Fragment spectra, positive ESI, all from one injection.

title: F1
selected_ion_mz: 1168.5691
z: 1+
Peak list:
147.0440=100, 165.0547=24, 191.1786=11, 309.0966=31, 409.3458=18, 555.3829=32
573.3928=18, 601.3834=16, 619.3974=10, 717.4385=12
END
C54H88NO26+; most likely C54H84O26 as [M+NH4]+. No structure assigned. What was isolated is the M+2 isotope of that ion. (p = 0.86). Retention 371 s.

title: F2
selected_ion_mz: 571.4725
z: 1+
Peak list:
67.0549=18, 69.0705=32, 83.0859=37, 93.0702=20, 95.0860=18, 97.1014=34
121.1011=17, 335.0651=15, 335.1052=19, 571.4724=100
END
Ion formula probably C37H63O4+. Retention 371 s.
Fragment ions: 571.4724 C37H63O4+ (precursor) | 121.1011 C9H13+ | 97.1014 C7H13+ | 95.0860 C7H11+ | 93.0702 C7H9+ | 83.0859 C6H11+ | 69.0705 C5H9+ | 67.0549 C5H7+

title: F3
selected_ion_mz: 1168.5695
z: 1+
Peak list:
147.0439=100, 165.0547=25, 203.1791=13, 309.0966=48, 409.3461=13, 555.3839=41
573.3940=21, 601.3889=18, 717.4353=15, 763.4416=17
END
C54H88NO26+; most likely C54H84O26 as [M+NH4]+. No structure assigned. What was isolated is the M+2 isotope of that ion. (p = 0.80). Retention 372 s.

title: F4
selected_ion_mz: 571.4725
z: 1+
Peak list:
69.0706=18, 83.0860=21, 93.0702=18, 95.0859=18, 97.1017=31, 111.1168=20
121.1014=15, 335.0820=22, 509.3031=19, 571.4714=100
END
Ion formula probably C37H63O4+. Retention 373 s.
Fragment ions: 571.4714 C37H63O4+ (precursor) | 121.1014 C9H13+ | 111.1168 C8H15+ | 97.1017 C7H13+ | 95.0859 C7H11+ | 93.0702 C7H9+ | 83.0860 C6H11+ | 69.0706 C5H9+

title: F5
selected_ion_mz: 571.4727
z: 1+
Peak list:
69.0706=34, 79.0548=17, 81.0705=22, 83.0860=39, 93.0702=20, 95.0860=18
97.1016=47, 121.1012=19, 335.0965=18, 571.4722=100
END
Ion formula probably C37H63O4+. Retention 373 s.
Fragment ions: 571.4722 C37H63O4+ (precursor) | 121.1012 C9H13+ | 97.1016 C7H13+ | 95.0860 C7H11+ | 93.0702 C7H9+ | 83.0860 C6H11+ | 81.0705 C6H9+ | 79.0548 C6H7+ | 69.0706 C5H9+

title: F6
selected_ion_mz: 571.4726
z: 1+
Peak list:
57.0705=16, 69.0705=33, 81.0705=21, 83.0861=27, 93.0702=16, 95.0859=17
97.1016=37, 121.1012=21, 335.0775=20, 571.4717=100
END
Ion formula probably C37H63O4+. Retention 374 s.
Fragment ions: 571.4717 C37H63O4+ (precursor) | 121.1012 C9H13+ | 97.1016 C7H13+ | 95.0859 C7H11+ | 93.0702 C7H9+ | 83.0861 C6H11+ | 81.0705 C6H9+ | 69.0705 C5H9+ | 57.0705 C4H9+

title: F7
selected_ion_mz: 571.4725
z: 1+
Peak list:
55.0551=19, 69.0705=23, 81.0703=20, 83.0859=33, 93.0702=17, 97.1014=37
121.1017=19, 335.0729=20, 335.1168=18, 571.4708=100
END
Ion formula probably C37H63O4+. Retention 374 s.
Fragment ions: 571.4708 C37H63O4+ (precursor) | 121.1017 C9H13+ | 97.1014 C7H13+ | 93.0702 C7H9+ | 83.0859 C6H11+ | 81.0703 C6H9+ | 69.0705 C5H9+ | 55.0551 C4H7+

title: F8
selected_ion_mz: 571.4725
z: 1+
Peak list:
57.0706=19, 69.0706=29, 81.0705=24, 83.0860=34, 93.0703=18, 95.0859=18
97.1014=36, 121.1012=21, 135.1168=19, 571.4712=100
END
Ion formula probably C37H63O4+. Retention 375 s.
Fragment ions: 571.4712 C37H63O4+ (precursor) | 135.1168 C10H15+ | 121.1012 C9H13+ | 97.1014 C7H13+ | 95.0859 C7H11+ | 93.0703 C7H9+ | 83.0860 C6H11+ | 81.0705 C6H9+ | 69.0706 C5H9+ | 57.0706 C4H9+

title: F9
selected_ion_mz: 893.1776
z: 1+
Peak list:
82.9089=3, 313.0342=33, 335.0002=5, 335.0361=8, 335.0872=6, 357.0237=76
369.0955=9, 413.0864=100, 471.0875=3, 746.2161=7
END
Ion formula probably C42H37O22+. (p = 0.53). Retention 375 s.
Fragment ions: 413.0864 C21H17O9+ | 369.0955 C20H17O7+ | 357.0237 C17H9O9+ | 313.0342 C16H9O7+

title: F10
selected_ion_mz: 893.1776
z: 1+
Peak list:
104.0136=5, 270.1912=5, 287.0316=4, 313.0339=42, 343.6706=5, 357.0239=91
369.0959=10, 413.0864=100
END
Ion formula probably C42H37O22+. (p = 0.53). Retention 376 s.
Fragment ions: 413.0864 C21H17O9+ | 369.0959 C20H17O7+ | 357.0239 C17H9O9+ | 313.0339 C16H9O7+

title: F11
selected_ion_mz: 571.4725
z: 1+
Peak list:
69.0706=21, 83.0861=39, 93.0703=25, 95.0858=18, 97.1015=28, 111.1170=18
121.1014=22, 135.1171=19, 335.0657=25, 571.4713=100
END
Ion formula probably C37H63O4+. Retention 376 s.
Fragment ions: 571.4713 C37H63O4+ (precursor) | 135.1171 C10H15+ | 121.1014 C9H13+ | 111.1170 C8H15+ | 97.1015 C7H13+ | 95.0858 C7H11+ | 93.0703 C7H9+ | 83.0861 C6H11+ | 69.0706 C5H9+

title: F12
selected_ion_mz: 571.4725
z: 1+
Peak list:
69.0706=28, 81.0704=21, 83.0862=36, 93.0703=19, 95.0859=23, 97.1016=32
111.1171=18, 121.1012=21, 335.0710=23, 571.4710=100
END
Ion formula probably C37H63O4+. Retention 377 s.
Fragment ions: 571.4710 C37H63O4+ (precursor) | 121.1012 C9H13+ | 111.1171 C8H15+ | 97.1016 C7H13+ | 95.0859 C7H11+ | 93.0703 C7H9+ | 83.0862 C6H11+ | 81.0704 C6H9+ | 69.0706 C5H9+

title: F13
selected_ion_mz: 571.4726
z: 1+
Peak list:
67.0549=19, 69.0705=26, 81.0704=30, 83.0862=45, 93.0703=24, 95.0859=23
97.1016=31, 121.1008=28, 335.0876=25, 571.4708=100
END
Ion formula probably C37H63O4+. Retention 377 s.
Fragment ions: 571.4708 C37H63O4+ (precursor) | 121.1008 C9H13+ | 97.1016 C7H13+ | 95.0859 C7H11+ | 93.0703 C7H9+ | 83.0862 C6H11+ | 81.0704 C6H9+ | 69.0705 C5H9+ | 67.0549 C5H7+

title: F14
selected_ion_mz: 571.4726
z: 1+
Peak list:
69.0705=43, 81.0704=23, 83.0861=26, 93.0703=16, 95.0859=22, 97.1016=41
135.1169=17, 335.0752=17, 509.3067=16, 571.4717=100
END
Ion formula probably C37H63O4+. Retention 378 s.
Fragment ions: 571.4717 C37H63O4+ (precursor) | 135.1169 C10H15+ | 97.1016 C7H13+ | 95.0859 C7H11+ | 93.0703 C7H9+ | 83.0861 C6H11+ | 81.0704 C6H9+ | 69.0705 C5H9+

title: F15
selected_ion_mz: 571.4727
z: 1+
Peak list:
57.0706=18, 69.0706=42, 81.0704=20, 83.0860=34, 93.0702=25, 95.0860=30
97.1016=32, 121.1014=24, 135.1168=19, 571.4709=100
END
Ion formula probably C37H63O4+. Retention 379 s.
Fragment ions: 571.4709 C37H63O4+ (precursor) | 135.1168 C10H15+ | 121.1014 C9H13+ | 97.1016 C7H13+ | 95.0860 C7H11+ | 93.0702 C7H9+ | 83.0860 C6H11+ | 81.0704 C6H9+ | 69.0706 C5H9+ | 57.0706 C4H9+

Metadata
Organism or sample type: Sanguisorba minor
Mass spectrometer: Orbitrap Fusion
Setting: botanical garden, adult live plants
Material: stem
Dataset: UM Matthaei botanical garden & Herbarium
Keywords: Plant peptides
MassIVE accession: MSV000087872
